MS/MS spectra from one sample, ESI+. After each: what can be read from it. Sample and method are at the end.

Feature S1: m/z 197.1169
> 65.0379=1.00 "C5H5+"
> 77.0368=0.77 "C6H5+"
> 91.0528=0.73 "C7H7+"
> 51.0235=0.46 "C4H3+"
> 78.0456=0.26
> 63.0218=0.22 "C5H3+"
> 56.9650=0.18
> 104.0620=0.15
> 117.0689=0.13 "C9H9+"
> 67.0535=0.11 "C5H7+"
Ion C11H17O3+, likely [M+H]+ of C11H16O3; structure open. Observed at 1.4 min.

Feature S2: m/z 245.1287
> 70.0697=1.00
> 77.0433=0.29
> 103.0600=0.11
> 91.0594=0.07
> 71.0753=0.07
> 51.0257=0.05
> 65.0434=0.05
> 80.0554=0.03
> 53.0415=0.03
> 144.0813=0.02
Ion C14H17N2O2+, likely [M+H]+ of C14H16N2O2; structure open. Some main peaks are unassigned, so the spectrum may be mixed. Observed at 1.3 min.

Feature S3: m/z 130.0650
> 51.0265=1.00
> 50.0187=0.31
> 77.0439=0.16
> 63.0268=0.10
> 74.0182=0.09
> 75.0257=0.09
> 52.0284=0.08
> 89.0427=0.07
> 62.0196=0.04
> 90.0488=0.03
The ion is C9H8N+. Some main peaks are unassigned, so the spectrum may be mixed. Observed at 1.2 min.

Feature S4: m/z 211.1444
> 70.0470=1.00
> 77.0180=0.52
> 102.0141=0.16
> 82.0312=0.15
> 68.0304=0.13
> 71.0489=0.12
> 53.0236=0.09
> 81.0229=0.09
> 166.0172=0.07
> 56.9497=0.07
Ion formula probably C11H19N2O2+. A better scan would help confirm this. Some main peaks are unassigned, so the spectrum may be mixed. Observed at 1.2 min.

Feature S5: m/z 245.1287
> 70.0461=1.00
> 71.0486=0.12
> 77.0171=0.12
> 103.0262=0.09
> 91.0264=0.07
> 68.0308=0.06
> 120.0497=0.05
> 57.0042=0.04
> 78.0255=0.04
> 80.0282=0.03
Ion formula probably C14H17N2O2+. A better scan would help confirm this. Some main peaks are unassigned, so the spectrum may be mixed. Observed at 1.3 min.

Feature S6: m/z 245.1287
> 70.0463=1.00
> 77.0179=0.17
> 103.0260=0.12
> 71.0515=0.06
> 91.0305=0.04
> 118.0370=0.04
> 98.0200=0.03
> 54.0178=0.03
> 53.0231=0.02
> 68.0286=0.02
Ion formula probably C14H17N2O2+. A better scan would help confirm this. Some main peaks are unassigned, so the spectrum may be mixed. Observed at 1.3 min.

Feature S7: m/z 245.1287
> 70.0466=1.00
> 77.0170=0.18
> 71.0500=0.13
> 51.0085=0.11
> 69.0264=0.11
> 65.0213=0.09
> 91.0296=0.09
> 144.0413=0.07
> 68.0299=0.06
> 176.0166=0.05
Ion formula probably C14H17N2O2+. A better scan would help confirm this. Some main peaks are unassigned, so the spectrum may be mixed. Observed at 1.3 min.

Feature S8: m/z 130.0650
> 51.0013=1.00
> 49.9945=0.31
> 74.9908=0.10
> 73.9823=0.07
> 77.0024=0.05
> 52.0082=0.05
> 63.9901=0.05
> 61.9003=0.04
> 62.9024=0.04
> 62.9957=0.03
Ion formula probably C9H8N+. Some main peaks are unassigned, so the spectrum may be mixed. Observed at 1.3 min.

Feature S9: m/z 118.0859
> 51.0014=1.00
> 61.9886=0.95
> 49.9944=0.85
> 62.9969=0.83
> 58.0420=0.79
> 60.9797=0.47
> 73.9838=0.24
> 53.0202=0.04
Ion formula probably C5H12NO2+. A better scan would help confirm this. Some main peaks are unassigned, so the spectrum may be mixed. Observed at 1.3 min.

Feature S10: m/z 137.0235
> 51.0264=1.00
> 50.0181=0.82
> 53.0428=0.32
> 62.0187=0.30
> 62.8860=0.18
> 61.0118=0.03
The ion is C7H5O3+. A better scan would help confirm this. Some main peaks are unassigned, so the spectrum may be mixed. Observed at 1.3 min.

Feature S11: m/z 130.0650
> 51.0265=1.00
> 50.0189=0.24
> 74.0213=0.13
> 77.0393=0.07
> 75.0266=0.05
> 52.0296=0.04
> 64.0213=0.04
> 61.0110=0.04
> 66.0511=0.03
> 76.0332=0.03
The ion is C9H8N+. Some main peaks are unassigned, so the spectrum may be mixed. Observed at 1.2 min.

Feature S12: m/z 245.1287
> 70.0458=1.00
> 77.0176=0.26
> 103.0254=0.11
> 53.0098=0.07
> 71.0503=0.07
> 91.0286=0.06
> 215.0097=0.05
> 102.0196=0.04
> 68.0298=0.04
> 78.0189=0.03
Ion formula probably C14H17N2O2+. A better scan would help confirm this. Some main peaks are unassigned, so the spectrum may be mixed. Observed at 1.3 min.

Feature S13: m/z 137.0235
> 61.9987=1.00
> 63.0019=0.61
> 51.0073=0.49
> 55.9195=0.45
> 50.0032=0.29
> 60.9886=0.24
Ion formula probably C7H5O3+. A better scan would help confirm this. Some main peaks are unassigned, so the spectrum may be mixed. Observed at 1.2 min.

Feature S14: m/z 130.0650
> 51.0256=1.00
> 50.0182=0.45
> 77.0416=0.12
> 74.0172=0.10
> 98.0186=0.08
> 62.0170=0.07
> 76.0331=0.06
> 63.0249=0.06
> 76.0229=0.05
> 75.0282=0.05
The ion is C9H8N+. Some main peaks are unassigned, so the spectrum may be mixed. Observed at 1.2 min.

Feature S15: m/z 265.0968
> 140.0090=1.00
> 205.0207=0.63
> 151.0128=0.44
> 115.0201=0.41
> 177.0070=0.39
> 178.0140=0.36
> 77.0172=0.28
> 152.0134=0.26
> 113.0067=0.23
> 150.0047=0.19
The ion is C16H13N2O2+. A better scan would help confirm this. Some main peaks are unassigned, so the spectrum may be mixed. Observed at 1.3 min.

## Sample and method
Organism: Antarctic bacteria
Mass spectrometer: Agilent QTOF
Run details: medium: CGA; treatment: lipopolysaccharide (LPS)
Data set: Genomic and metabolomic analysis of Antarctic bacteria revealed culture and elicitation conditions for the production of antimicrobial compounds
